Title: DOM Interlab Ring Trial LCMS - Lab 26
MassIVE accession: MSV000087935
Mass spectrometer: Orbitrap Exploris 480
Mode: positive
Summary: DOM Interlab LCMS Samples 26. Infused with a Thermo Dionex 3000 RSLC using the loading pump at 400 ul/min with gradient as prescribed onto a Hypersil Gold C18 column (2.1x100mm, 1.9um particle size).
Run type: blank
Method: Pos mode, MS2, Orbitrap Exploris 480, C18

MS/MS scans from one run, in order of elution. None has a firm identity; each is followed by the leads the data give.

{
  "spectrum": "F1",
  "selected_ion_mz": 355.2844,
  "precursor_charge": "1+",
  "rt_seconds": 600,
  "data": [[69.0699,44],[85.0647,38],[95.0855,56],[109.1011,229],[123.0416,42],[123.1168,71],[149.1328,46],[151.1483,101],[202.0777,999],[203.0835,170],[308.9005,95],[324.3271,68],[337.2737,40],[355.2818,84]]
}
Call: Composition C21H39O4+; not identified further. This scan alone may not settle the call. Some main peaks are unassigned, so the spectrum may be mixed.

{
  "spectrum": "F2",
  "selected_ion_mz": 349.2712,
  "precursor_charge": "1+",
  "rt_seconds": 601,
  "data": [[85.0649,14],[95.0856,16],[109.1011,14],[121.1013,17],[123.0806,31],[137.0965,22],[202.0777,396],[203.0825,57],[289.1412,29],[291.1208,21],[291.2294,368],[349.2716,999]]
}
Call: By mass alone: 137.0965 C9H13O+, 123.0806 C8H11O+.

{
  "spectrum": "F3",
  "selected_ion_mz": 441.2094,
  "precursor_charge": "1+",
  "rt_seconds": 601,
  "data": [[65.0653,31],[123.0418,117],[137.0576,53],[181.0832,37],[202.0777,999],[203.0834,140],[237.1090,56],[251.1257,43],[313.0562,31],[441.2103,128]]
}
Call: Formula candidates: C20H34NaO9+ (72% of fragment height). Top candidate: [M+Na]+ of C20H34O9. Under C20H34NaO9+: fragment formulas: 251.1257 C12H20NaO4+, 237.1090 C11H18NaO4+, 137.0576 C6H10NaO2+, 123.0418 C5H8NaO2+.
